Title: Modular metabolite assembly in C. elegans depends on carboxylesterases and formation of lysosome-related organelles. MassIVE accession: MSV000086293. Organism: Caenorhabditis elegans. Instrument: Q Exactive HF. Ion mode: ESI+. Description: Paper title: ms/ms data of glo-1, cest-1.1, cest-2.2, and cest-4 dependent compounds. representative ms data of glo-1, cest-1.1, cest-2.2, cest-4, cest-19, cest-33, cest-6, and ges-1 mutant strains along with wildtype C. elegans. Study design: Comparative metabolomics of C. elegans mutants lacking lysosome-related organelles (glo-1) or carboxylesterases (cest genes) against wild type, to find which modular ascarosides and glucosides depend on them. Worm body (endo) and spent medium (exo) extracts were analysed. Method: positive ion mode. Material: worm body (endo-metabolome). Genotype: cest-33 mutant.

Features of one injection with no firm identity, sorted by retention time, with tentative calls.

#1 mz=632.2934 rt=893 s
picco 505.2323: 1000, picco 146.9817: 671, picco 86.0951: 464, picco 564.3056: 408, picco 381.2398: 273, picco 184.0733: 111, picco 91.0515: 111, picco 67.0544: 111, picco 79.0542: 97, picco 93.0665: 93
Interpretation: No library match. No confident formula.

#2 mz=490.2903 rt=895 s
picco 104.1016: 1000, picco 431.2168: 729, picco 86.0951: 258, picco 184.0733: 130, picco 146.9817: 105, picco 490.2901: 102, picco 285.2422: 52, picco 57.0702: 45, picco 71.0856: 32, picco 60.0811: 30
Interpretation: Composition C22H46NNaO7P+; not identified further. This ion alone may not settle the call.

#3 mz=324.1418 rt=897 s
picco 120.0782: 1000 "C6H11NNa+", picco 155.0315: 612, picco 277.1411: 458, picco 180.1019: 418, picco 123.1141: 351, picco 81.0693: 219 "C6H9+", picco 324.1418: 134 "precursor", picco 59.0495: 121 "C3H7O+", picco 184.0733: 111, picco 115.0356: 101 "C3H8NaO3+"
Interpretation: Ion C14H23NNaO6+, likely [M+Na]+ of C14H23NO6; structure open. Likely class: Fatty Acyls. This scan alone may not settle the call.

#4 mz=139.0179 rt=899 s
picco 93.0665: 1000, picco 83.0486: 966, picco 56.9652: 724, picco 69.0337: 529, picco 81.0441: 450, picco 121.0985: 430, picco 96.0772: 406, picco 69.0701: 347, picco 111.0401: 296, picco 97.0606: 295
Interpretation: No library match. No confident formula.

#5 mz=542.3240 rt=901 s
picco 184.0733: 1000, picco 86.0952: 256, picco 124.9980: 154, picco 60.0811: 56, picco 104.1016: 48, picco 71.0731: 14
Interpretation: Composition C28H49NO7P+; not identified further. This scan alone may not settle the call.

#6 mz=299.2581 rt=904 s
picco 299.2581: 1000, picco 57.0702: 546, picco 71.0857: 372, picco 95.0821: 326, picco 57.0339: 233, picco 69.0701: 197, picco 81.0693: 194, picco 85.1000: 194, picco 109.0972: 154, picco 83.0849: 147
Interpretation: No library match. No confident formula. Fragments with one fitting formula: 83.0849 C6H11+, 81.0693 C6H9+.

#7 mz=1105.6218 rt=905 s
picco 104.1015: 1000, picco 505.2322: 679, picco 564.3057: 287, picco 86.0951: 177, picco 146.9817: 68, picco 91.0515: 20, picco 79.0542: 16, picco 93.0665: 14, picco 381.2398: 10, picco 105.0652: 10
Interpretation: Ion formula probably C56H96N2NaO14P2+. Some main peaks are unassigned, so the spectrum may be mixed.

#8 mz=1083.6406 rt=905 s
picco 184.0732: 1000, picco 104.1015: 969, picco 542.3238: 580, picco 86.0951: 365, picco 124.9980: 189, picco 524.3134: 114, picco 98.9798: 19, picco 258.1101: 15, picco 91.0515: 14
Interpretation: Composition C56H97N2O14P2+; not identified further. This ion alone may not settle the call. Some main peaks are unassigned, so the spectrum may be mixed.

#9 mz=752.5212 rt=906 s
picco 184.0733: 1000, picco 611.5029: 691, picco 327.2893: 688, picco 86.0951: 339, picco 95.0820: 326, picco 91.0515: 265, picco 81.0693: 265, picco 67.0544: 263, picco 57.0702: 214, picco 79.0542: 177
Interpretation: Composition C42H75NO8P+; not identified further.

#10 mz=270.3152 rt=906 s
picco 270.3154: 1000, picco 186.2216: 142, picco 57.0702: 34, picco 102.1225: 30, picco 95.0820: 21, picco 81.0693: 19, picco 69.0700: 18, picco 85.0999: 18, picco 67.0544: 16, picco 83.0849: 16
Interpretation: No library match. No confident formula.

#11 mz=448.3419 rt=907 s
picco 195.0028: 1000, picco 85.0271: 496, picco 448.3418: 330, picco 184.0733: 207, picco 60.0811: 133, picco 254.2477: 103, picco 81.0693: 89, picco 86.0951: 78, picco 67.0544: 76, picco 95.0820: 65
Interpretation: Ion formula probably C27H46NO4+.

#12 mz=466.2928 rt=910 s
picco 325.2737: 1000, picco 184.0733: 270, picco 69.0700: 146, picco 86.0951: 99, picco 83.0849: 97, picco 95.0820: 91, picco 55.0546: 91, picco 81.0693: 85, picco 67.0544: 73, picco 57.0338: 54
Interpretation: Composition C22H45NO7P+; not identified further.

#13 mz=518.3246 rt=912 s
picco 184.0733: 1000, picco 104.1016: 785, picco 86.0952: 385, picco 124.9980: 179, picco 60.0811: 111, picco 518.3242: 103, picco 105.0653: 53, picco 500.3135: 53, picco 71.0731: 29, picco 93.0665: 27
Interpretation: Ion formula probably C26H49NO7P+. This spectrum alone may not be enough to confirm it.

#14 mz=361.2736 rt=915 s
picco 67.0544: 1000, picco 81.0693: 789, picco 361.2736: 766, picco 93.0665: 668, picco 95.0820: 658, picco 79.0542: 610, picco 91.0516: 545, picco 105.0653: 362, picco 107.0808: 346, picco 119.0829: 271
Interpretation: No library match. No confident formula. Fragments with one fitting formula: 107.0808 C3H11N2O2+, 105.0653 C3H9N2O2+, 81.0693 C6H9+.

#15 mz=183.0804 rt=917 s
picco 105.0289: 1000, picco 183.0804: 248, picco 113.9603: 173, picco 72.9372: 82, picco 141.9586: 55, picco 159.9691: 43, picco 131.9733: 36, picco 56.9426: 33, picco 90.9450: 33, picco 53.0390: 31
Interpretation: Composition C13H11O+; not identified further. This scan alone may not settle the call. Some main peaks are unassigned, so the spectrum may be mixed.

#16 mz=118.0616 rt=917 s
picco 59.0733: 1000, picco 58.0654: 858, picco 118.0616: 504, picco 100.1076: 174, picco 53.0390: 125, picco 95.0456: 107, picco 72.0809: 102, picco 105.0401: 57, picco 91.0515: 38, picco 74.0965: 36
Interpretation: Ion formula probably C3H8N3O2+. This spectrum alone may not be enough to confirm it.

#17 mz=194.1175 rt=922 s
picco 194.1176: 1000 "precursor", picco 135.0431: 703 "C8H7O2+ loss of C3H9N", picco 58.0655: 186 "C3H8N+", picco 107.0444: 59, picco 176.0707: 22, picco 59.0733: 9
Interpretation: [M]+ of C11H16NO2; best candidate, uncertain: (4-carboxyphenyl)methyl-trimethylazanium, C[N+](C)(C)Cc1ccc(C(=O)O)cc1.
Structure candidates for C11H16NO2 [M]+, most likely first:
  (4-carboxyphenyl)methyl-trimethylazanium, C[N+](C)(C)Cc1ccc(C(=O)O)cc1: 0.58
  (3-carboxyphenyl)methyl-trimethylazanium, C[N+](C)(C)Cc1cccc(C(=O)O)c1: 0.06
  something else: 0.36

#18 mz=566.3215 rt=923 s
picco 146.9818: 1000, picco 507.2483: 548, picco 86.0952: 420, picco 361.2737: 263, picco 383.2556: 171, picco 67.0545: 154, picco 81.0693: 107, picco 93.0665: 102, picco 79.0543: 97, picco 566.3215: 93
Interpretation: Composition C28H50NNaO7P+; not identified further.

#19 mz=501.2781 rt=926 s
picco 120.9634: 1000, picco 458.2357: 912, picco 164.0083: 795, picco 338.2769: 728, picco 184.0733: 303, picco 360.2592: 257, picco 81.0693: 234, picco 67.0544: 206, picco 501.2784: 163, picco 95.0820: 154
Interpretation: Composition C23H44NNaO7P+; not identified further. What was isolated is the M+1 isotope of that ion.

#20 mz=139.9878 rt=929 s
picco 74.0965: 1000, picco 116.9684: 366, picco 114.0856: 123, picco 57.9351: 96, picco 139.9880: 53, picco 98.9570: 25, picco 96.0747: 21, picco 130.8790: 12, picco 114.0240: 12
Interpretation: Likely inorganic or metal-containing ion. This scan alone may not settle the call.

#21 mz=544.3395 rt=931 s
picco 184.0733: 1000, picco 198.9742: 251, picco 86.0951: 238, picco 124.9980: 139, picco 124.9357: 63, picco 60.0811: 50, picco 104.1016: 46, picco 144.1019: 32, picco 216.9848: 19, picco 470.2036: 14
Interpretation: Composition C28H51NO7P+; not identified further. This scan alone may not settle the call.

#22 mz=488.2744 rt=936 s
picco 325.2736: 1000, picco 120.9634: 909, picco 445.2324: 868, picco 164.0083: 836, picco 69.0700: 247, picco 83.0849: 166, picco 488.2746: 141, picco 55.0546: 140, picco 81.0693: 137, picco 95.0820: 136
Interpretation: Ion formula probably C22H44NNaO7P+. This ion alone may not settle the call.

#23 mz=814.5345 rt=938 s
picco 631.4693: 1000 "C42H63O4+", picco 86.0951: 553 "C5H12N+", picco 146.9818: 553 "C2H5NaO4P+", picco 184.0733: 296, picco 755.4615: 142, picco 609.4874: 101 "C43H63NO+•", picco 91.0516: 84, picco 71.0731: 84, picco 67.0544: 82 "C5H7+", picco 79.0542: 67 "C6H7+"
Interpretation: Ion C45H78NNaO8P+, likely [M+Na]+ of C45H78NO8P; structure open. Likely class: Glycerophospholipids.

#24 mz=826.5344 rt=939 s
picco 643.4692: 1000 "C43H63O4+", picco 184.0733: 957, picco 86.0952: 705 "C5H12N+", picco 146.9818: 570, picco 124.9980: 147, picco 767.4614: 116, picco 67.0544: 115 "C5H7+", picco 81.0693: 96 "C6H9+", picco 71.0731: 91, picco 621.4875: 89
Interpretation: Ion formula probably C46H78NNaO8P+. Likely class: Glycerophospholipids.

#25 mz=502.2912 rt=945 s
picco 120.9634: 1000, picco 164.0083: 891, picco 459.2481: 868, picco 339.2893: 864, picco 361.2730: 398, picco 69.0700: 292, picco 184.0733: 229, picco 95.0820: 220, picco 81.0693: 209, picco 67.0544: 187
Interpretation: Composition C23H46NNaO7P+; not identified further.

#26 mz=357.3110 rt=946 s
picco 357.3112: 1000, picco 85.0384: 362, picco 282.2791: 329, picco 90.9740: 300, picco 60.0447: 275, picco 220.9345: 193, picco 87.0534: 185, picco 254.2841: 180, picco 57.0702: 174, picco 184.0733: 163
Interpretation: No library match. No confident formula.

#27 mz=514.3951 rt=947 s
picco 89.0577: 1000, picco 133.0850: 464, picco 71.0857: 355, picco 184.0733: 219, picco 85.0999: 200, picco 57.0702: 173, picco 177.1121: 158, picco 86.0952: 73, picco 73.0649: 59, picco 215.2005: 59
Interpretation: Ion C25H56NO9+, likely [M+NH4]+ of C25H52O9; structure open.

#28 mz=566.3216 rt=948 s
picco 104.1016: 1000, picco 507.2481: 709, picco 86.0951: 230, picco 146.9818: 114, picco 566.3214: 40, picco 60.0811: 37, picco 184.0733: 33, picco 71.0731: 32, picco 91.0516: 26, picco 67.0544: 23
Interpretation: Composition C28H50NNaO7P+; not identified further. This scan alone may not settle the call.

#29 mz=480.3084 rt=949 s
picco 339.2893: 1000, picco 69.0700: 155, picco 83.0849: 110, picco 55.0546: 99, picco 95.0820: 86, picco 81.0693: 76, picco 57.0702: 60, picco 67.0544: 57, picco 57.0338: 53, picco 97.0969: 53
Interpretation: Composition C23H47NO7P+; not identified further.

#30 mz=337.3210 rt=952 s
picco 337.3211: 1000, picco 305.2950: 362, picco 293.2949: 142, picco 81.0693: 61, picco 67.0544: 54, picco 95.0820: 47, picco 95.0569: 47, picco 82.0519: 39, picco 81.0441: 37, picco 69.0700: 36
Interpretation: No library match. No confident formula. Fragments with one fitting formula: 81.0693 C6H9+, 81.0441 C4H5N2+.

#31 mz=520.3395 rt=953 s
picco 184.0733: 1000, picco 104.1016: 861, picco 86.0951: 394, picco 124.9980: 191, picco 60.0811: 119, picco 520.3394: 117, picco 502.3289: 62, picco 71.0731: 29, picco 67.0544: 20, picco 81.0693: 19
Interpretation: Composition C26H51NO7P+; not identified further. This scan alone may not settle the call.

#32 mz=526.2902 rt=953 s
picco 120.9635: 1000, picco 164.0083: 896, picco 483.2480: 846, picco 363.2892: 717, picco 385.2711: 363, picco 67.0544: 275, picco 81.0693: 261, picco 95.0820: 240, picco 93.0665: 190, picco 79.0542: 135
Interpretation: Composition C25H46NNaO7P+; not identified further. This ion alone may not settle the call.

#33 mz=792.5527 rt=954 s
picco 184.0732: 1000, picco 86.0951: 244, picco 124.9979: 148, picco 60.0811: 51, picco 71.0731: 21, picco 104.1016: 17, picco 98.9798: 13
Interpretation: Composition C45H79NO8P+; not identified further. This ion alone may not settle the call.

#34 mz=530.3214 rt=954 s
picco 146.9817: 1000 "C2H5NaO4P+", picco 471.2480: 937, picco 86.0951: 533 "C5H12N+", picco 325.2736: 406 "C23H35N+•", picco 104.1016: 254, picco 530.3214: 202 "precursor", picco 69.0700: 179 "C5H9+", picco 81.0693: 107 "C6H9+", picco 95.0820: 105, picco 83.0849: 101 "C6H11+"
Interpretation: Probably LPC 17:1, C25H50NO7P, as [M+Na]+.
